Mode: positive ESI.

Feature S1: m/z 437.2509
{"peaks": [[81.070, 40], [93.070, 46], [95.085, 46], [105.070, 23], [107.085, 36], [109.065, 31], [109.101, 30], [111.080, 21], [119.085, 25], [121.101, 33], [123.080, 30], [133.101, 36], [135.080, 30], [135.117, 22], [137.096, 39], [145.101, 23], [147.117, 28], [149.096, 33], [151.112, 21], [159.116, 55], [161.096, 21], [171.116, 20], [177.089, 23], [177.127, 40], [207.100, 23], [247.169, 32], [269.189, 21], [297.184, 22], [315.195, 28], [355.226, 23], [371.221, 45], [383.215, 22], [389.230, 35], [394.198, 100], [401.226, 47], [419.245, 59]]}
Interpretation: By mass alone: 171.116 C13H15+, 159.116 C12H15+, 151.112 C10H15O+, 149.096 C10H13O+, 147.117 C11H15+, 145.101 C11H13+, 137.096 C9H13O+, 135.117 C10H15+, 135.080 C9H11O+, 133.101 C10H13+, 123.080 C8H11O+, 121.101 C9H13+, 119.085 C9H11+, 111.080 C7H11O+, 109.101 C8H13+, 109.065 C7H9O+, 107.085 C8H11+, 105.070 C8H9+, 95.085 C7H11+, 93.070 C7H9+, 81.070 C6H9+. No formula scored well. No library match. It comes off at 5.0 min.

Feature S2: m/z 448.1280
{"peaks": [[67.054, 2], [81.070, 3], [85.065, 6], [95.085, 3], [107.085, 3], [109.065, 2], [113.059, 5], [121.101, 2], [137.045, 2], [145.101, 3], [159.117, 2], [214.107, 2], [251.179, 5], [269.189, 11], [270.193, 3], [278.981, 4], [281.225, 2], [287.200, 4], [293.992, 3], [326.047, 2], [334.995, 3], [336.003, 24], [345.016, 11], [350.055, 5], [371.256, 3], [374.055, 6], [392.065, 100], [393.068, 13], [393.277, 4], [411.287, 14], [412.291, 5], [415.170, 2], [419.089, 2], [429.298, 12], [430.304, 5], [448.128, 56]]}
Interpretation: Likely metal adduct ion. Estimated probability 0.50. It comes off at 4.9 min.

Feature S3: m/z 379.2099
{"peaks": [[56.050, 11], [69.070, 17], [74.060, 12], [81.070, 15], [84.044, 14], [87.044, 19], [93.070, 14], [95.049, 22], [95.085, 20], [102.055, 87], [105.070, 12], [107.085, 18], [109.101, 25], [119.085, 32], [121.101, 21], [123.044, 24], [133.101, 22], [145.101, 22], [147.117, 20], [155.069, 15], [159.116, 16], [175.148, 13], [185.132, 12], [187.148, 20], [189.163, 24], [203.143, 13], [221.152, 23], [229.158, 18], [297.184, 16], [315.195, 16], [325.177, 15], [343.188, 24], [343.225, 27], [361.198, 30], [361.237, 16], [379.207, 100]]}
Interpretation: Neutral losses: 3 H2O to 325.177, CH2O2 + H2O to 315.195. By mass alone: 159.116 C12H15+, 147.117 C11H15+, 145.101 C11H13+, 133.101 C10H13+, 123.044 C7H7O2+, 121.101 C9H13+, 119.085 C9H11+, 109.101 C8H13+, 107.085 C8H11+, 105.070 C8H9+, 102.055 C4H8NO2+, 95.085 C7H11+, 95.049 C6H7O+, 93.070 C7H9+, 87.044 C4H7O2+, 84.044 C4H6NO+, 81.070 C6H9+, 74.060 C3H8NO+, 69.070 C5H9+, 56.050 C3H6N+. No formula scored well. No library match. It comes off at 4.9 min.

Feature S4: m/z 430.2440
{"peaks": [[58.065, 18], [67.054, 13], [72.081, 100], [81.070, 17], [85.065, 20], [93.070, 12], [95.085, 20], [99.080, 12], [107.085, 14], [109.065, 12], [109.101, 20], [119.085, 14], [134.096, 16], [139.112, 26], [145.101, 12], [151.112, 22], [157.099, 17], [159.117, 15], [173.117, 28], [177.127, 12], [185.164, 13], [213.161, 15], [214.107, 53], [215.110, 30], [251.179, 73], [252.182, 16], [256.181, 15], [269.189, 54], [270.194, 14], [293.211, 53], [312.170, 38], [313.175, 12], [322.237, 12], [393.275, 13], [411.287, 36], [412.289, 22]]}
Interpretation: Best ion formula, uncertain: C22H32N5O4+. This scan alone may not settle the call. Estimated probability 0.75. It comes off at 4.9 min.
Annotated peaks: 312.170 = C18H22N3O2+; 293.211 = C18H29O3+; 269.189 = C19H25O+; 256.181 = C16H22N3+; 251.179 = C19H23+; 214.107 = C10H16NO4+; 185.164 = C10H21N2O+; 177.127 = C12H17O+; 173.117 = C9H17O3+; 159.117 = C12H15+; 151.112 = C10H15O+; 145.101 = C11H13+; 139.112 = C9H15O+; 134.096 = C9H12N+; 119.085 = C9H11+; 109.101 = C8H13+; 109.065 = C7H9O+; 107.085 = C8H11+; 99.080 = C6H11O+; 95.085 = C7H11+; 93.070 = C7H9+; 85.065 = C5H9O+; 81.070 = C6H9+; 72.081 = C4H10N+; 67.054 = C5H7+; 58.065 = C3H8N+

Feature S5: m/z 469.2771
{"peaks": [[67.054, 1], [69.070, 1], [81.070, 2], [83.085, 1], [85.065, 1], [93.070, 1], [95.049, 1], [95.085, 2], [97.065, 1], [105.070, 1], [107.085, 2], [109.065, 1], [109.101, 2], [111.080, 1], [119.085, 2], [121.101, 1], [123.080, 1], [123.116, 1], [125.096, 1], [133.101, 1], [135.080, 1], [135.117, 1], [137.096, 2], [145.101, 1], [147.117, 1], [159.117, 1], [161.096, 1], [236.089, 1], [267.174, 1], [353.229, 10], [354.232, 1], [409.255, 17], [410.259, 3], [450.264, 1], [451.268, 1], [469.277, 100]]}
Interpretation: Best ion formula, uncertain: C23H42NaO8+. Estimated probability 0.56. It comes off at 4.9 min.
Annotated peaks: 469.277 = C23H42NaO8+ (precursor); 409.255 = C21H38NaO6+ (loss of C2H4O2); 353.229 = C18H34NaO5+; 161.096 = C11H13O+; 159.117 = C12H15+; 147.117 = C11H15+; 145.101 = C11H13+; 137.096 = C9H13O+; 135.117 = C10H15+; 135.080 = C9H11O+; 133.101 = C10H13+; 125.096 = C8H13O+; 123.116 = C9H15+; 123.080 = C8H11O+; 121.101 = C9H13+; 119.085 = C9H11+; 111.080 = C7H11O+; 109.101 = C8H13+; 109.065 = C7H9O+; 107.085 = C8H11+; 105.070 = C8H9+; 97.065 = C6H9O+; 95.085 = C7H11+; 95.049 = C6H7O+; 93.070 = C7H9+; 85.065 = C5H9O+; 83.085 = C6H11+; 81.070 = C6H9+; 69.070 = C5H9+; 67.054 = C5H7+

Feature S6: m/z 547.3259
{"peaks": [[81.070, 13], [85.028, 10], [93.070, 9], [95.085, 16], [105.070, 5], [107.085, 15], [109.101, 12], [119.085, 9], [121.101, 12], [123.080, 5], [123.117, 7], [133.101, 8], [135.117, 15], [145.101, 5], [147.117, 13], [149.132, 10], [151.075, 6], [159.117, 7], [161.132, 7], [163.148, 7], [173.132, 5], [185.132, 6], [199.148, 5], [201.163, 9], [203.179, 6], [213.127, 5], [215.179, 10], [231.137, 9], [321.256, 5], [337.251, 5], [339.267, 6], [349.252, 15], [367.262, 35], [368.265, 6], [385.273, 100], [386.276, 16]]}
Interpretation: Ion C31H47O8+, likely [M+H]+ of C31H46O8; structure open. Estimated probability 0.85. It comes off at 4.9 min.
Annotated peaks: 385.273 = C25H37O3+; 367.262 = C25H35O2+; 349.252 = C25H33O+; 339.267 = C24H35O+; 337.251 = C24H33O+; 321.256 = C24H33+; 231.137 = C15H19O2+; 215.179 = C16H23+; 213.127 = C15H17O+; 203.179 = C15H23+; 201.163 = C15H21+; 199.148 = C15H19+; 185.132 = C14H17+; 173.132 = C13H17+; 163.148 = C12H19+; 161.132 = C12H17+; 159.117 = C12H15+; 151.075 = C9H11O2+; 149.132 = C11H17+; 147.117 = C11H15+; 145.101 = C11H13+; 135.117 = C10H15+; 133.101 = C10H13+; 123.117 = C9H15+; 123.080 = C8H11O+; 121.101 = C9H13+; 119.085 = C9H11+; 109.101 = C8H13+; 107.085 = C8H11+; 105.070 = C8H9+; 95.085 = C7H11+; 93.070 = C7H9+; 85.028 = C4H5O2+; 81.070 = C6H9+

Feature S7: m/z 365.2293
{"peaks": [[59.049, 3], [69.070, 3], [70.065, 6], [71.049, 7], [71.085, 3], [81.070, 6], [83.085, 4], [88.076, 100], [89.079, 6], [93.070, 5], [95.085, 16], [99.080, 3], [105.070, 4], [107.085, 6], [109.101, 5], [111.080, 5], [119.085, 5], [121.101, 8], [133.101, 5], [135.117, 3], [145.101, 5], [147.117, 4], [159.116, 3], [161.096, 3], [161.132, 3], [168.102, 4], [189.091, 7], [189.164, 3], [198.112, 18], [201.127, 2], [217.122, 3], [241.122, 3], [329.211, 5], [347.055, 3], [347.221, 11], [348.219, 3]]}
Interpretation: Best ion formula, uncertain: C19H34NaO5+. Another ion of the same compound would help confirm this. Much of the strong signal is not assigned to this ion. It comes off at 5.0 min.

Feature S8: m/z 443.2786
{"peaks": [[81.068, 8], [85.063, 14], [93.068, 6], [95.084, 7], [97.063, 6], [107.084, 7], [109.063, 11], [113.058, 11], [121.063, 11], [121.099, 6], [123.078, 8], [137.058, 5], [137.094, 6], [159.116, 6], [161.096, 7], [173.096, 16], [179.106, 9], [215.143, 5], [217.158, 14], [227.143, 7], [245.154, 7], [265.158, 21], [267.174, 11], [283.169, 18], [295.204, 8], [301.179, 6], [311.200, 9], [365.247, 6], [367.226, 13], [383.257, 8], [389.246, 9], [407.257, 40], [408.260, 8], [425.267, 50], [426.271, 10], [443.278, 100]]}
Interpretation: Ion C27H39O5+, likely [M+H]+ of C27H38O5; structure open. Estimated probability 0.81. It comes off at 5.1 min.
Ranked candidates for C27H38O5 [M+H]+: CC1CCC2(OC1)OC1CC3C4CC=C5CC(=O)CCC5(C)C4CC(=O)C3(C)C1(O)C2C (0.13); something else (0.87)
Annotated peaks: 443.278 = C27H39O5+ (precursor); 425.267 = C27H37O4+ (loss of H2O); 407.257 = C27H35O3+ (loss of 2 H2O); 389.246 = C27H33O2+ (loss of 3 H2O); 383.257 = C25H35O3+ (loss of C2H4O2); 367.226 = C24H31O3+ (loss of C3H8O2); 365.247 = C25H33O2+ (loss of C2H6O3); 311.200 = C21H27O2+; 301.179 = C19H25O3+; 295.204 = C21H27O+; 283.169 = C19H23O2+; 267.174 = C19H23O+; 265.158 = C19H21O+; 245.154 = C16H21O2+; 227.143 = C16H19O+; 217.158 = C15H21O+; 215.143 = C15H19O+; 179.106 = C11H15O2+; 173.096 = C12H13O+; 161.096 = C11H13O+; 159.116 = C12H15+

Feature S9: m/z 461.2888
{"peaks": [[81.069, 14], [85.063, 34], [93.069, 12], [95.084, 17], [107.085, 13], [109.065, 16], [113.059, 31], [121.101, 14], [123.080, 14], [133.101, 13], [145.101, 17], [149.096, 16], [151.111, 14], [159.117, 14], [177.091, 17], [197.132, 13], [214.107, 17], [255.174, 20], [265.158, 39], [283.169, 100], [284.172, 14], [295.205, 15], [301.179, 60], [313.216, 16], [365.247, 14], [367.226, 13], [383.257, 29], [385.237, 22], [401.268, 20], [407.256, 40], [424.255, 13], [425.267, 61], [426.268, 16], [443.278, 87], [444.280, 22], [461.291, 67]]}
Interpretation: Ion C27H41O6+, likely [M+H]+ of C27H40O6; structure open. Estimated probability 0.72. It comes off at 5.1 min.
Annotated peaks: 461.291 = C27H41O6+ (precursor); 443.278 = C27H39O5+ (loss of H2O); 425.267 = C27H37O4+ (loss of 2 H2O); 407.256 = C27H35O3+ (loss of 3 H2O); 401.268 = C25H37O4+ (loss of C2H4O2); 385.237 = C24H33O4+ (loss of C3H8O2); 383.257 = C25H35O3+ (loss of C2H6O3); 367.226 = C24H31O3+ (loss of C3H10O3); 365.247 = C25H33O2+ (loss of C2H8O4); 313.216 = C21H29O2+; 301.179 = C19H25O3+; 295.205 = C21H27O+; 283.169 = C19H23O2+; 255.174 = C18H23O+; 197.132 = C15H17+; 177.091 = C11H13O2+; 159.117 = C12H15+; 151.111 = C10H15O+; 149.096 = C10H13O+; 145.101 = C11H13+; 133.101 = C10H13+; 123.080 = C8H11O+; 121.101 = C9H13+; 113.059 = C6H9O2+; 109.065 = C7H9O+; 107.085 = C8H11+

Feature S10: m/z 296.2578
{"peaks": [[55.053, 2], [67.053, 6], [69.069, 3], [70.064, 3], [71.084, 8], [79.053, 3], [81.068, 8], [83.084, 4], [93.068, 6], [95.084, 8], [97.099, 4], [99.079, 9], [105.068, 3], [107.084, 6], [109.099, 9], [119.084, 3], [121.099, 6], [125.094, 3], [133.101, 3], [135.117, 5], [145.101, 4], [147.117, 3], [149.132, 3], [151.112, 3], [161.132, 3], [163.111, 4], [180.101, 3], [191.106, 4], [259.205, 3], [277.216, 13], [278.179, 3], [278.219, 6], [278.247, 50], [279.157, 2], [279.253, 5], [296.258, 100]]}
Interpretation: The ion is C18H34NO2+. This scan alone may not settle the call. It comes off at 5.0 min.

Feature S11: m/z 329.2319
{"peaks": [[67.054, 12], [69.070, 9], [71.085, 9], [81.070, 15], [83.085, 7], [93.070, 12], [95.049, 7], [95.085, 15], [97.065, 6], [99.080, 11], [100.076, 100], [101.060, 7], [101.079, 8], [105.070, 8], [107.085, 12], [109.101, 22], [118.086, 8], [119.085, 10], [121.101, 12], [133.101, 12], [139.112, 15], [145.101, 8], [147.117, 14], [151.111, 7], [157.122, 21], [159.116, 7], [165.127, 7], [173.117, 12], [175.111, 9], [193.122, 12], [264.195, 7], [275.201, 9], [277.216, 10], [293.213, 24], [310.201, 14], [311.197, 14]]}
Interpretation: Best ion formula, uncertain: C18H33O5+. Estimated probability 0.59. It comes off at 4.9 min.
Annotated peaks: 275.201 = C18H27O2+ (loss of 3 H2O); 175.111 = C12H15O+; 173.117 = C9H17O3+; 165.127 = C11H17O+; 159.116 = C12H15+; 157.122 = C9H17O2+; 151.111 = C10H15O+; 147.117 = C11H15+; 145.101 = C11H13+; 139.112 = C9H15O+; 133.101 = C10H13+; 121.101 = C9H13+; 119.085 = C9H11+; 109.101 = C8H13+; 107.085 = C8H11+; 105.070 = C8H9+; 101.060 = C5H9O2+; 99.080 = C6H11O+; 97.065 = C6H9O+; 95.085 = C7H11+; 95.049 = C6H7O+; 93.070 = C7H9+; 83.085 = C6H11+; 81.070 = C6H9+; 71.085 = C5H11+; 69.070 = C5H9+; 67.054 = C5H7+

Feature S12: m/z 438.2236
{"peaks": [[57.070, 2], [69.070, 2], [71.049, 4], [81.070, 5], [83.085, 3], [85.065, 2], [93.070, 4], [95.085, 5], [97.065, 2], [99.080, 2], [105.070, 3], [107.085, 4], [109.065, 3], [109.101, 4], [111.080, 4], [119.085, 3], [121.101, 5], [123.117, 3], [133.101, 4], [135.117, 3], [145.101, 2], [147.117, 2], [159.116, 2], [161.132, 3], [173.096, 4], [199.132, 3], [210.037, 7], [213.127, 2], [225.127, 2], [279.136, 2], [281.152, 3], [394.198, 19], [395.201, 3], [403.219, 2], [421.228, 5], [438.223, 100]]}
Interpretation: Ion C24H33NNaO5+, likely [M+Na]+ of C24H33NO5; structure open. Estimated probability 0.75. It comes off at 4.9 min.
Annotated peaks: 438.223 = C24H33NNaO5+ (precursor); 394.198 = C22H29NNaO4+ (loss of C2H4O); 281.152 = C19H21O2+; 279.136 = C17H20NaO2+; 225.127 = C16H17O+; 213.127 = C15H17O+; 210.037 = C7H9NNaO5+; 199.132 = C11H19O3+; 173.096 = C12H13O+; 161.132 = C12H17+; 159.116 = C12H15+; 147.117 = C11H15+; 145.101 = C11H13+; 135.117 = C10H15+; 133.101 = C10H13+; 123.117 = C9H15+; 121.101 = C9H13+; 119.085 = C9H11+; 111.080 = C7H11O+; 109.101 = C8H13+; 109.065 = C7H9O+; 107.085 = C8H11+; 105.070 = C8H9+; 99.080 = C6H11O+; 97.065 = C6H9O+; 95.085 = C7H11+; 93.070 = C7H9+; 85.065 = C5H9O+; 83.085 = C6H11+; 81.070 = C6H9+; 71.049 = C4H7O+; 69.070 = C5H9+; 57.070 = C4H9+

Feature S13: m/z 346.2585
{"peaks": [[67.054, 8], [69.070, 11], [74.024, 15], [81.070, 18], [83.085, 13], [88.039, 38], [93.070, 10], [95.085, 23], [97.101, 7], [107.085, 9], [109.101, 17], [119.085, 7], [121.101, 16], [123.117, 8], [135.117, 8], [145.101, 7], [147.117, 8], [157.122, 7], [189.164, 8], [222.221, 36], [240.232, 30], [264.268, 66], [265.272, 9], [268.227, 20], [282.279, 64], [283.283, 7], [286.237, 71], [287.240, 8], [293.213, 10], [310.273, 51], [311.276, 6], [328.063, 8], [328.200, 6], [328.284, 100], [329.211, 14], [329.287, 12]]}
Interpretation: Ion C18H36NO5+, likely [M+H]+ of C18H35NO5; structure open. Estimated probability 0.87. It comes off at 5.0 min.
Annotated peaks: 286.237 = C16H32NO3+ (loss of C2H4O2); 268.227 = C16H30NO2+ (loss of C2H6O3); 240.232 = C15H30NO+; 222.221 = C15H28N+; 189.164 = C14H21+; 157.122 = C9H17O2+; 147.117 = C11H15+; 145.101 = C11H13+; 135.117 = C10H15+; 123.117 = C9H15+; 121.101 = C9H13+; 119.085 = C9H11+; 109.101 = C8H13+; 107.085 = C8H11+; 97.101 = C7H13+; 95.085 = C7H11+; 93.070 = C7H9+; 88.039 = C3H6NO2+; 83.085 = C6H11+; 81.070 = C6H9+; 74.024 = C2H4NO2+; 69.070 = C5H9+; 67.054 = C5H7+

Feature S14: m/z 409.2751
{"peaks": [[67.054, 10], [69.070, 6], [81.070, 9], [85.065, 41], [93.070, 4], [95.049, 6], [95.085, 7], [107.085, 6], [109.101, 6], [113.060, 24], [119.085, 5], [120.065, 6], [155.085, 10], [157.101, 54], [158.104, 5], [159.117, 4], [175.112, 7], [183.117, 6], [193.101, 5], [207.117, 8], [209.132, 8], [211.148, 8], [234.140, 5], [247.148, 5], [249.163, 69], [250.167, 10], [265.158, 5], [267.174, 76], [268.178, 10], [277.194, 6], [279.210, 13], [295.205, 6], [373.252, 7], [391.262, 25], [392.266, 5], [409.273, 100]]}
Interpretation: By mass alone: 159.117 C12H15+, 157.101 C12H13+, 155.085 C12H11+, 120.065 C4H10NO3+, 119.085 C9H11+, 113.060 C6H9O2+, 109.101 C8H13+, 107.085 C8H11+, 95.085 C7H11+, 95.049 C6H7O+, 93.070 C7H9+, 85.065 C5H9O+, 81.070 C6H9+, 69.070 C5H9+, 67.054 C5H7+. No formula scored well. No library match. It comes off at 5.1 min.

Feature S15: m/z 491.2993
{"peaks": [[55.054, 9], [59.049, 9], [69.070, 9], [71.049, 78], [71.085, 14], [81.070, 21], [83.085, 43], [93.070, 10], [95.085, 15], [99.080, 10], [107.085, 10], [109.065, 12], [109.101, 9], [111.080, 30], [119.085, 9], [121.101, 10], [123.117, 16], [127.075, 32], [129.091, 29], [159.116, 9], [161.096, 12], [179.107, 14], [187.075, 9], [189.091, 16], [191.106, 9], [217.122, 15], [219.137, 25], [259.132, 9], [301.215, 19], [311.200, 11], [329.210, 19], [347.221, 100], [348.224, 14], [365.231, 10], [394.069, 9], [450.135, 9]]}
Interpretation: Best ion formula, uncertain: C28H43O7+. Estimated probability 0.81. It comes off at 4.9 min.
Annotated peaks: 365.231 = C21H33O5+; 347.221 = C21H31O4+; 329.210 = C21H29O3+; 311.200 = C21H27O2+; 301.215 = C20H29O2+; 259.132 = C16H19O3+; 219.137 = C14H19O2+; 217.122 = C14H17O2+; 191.106 = C12H15O2+; 189.091 = C12H13O2+; 187.075 = C12H11O2+; 179.107 = C11H15O2+; 161.096 = C11H13O+; 159.116 = C12H15+; 129.091 = C7H13O2+; 127.075 = C7H11O2+; 123.117 = C9H15+; 121.101 = C9H13+; 119.085 = C9H11+; 111.080 = C7H11O+; 109.101 = C8H13+; 109.065 = C7H9O+; 107.085 = C8H11+; 99.080 = C6H11O+; 95.085 = C7H11+; 93.070 = C7H9+; 83.085 = C6H11+; 81.070 = C6H9+; 71.085 = C5H11+; 71.049 = C4H7O+; 69.070 = C5H9+; 59.049 = C3H7O+; 55.054 = C4H7+

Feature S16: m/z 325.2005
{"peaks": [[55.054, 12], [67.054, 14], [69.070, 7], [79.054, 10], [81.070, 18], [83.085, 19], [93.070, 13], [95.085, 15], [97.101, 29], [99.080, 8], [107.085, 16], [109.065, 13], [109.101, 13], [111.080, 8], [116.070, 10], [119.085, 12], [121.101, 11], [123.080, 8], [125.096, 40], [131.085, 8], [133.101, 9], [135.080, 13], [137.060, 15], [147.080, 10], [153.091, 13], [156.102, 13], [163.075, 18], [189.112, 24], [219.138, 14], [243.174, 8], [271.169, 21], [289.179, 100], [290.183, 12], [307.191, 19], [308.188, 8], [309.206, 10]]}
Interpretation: Ion C18H29O5+, likely [M+H]+ of C18H28O5; structure open. Estimated probability 0.82. It comes off at 5.0 min.
Annotated peaks: 307.191 = C18H27O4+ (loss of H2O); 289.179 = C18H25O3+ (loss of 2 H2O); 271.169 = C18H23O2+ (loss of 3 H2O); 243.174 = C17H23O+ (loss of CH6O4); 219.138 = C14H19O2+; 189.112 = C9H17O4+; 163.075 = C10H11O2+; 153.091 = C9H13O2+; 147.080 = C10H11O+; 137.060 = C8H9O2+; 135.080 = C9H11O+; 133.101 = C10H13+; 131.085 = C10H11+; 125.096 = C8H13O+; 123.080 = C8H11O+; 121.101 = C9H13+; 119.085 = C9H11+; 111.080 = C7H11O+; 109.101 = C8H13+; 109.065 = C7H9O+; 107.085 = C8H11+; 99.080 = C6H11O+; 97.101 = C7H13+; 95.085 = C7H11+; 93.070 = C7H9+; 83.085 = C6H11+; 81.070 = C6H9+; 79.054 = C6H7+; 69.070 = C5H9+; 67.054 = C5H7+; 55.054 = C4H7+

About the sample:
Species: Alternaria
Acquired on: Q Exactive
Preparation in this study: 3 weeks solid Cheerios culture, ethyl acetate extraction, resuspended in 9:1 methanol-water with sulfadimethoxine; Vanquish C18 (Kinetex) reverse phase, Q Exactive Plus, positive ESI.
Time: 3 weeks
Extract: ethyl acetate
Method: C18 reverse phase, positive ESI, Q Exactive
Material: fungal culture extract
Project: Chemical and Genetic Fungal Diversity
Keywords: LCMS, ALTERNARIA
MassIVE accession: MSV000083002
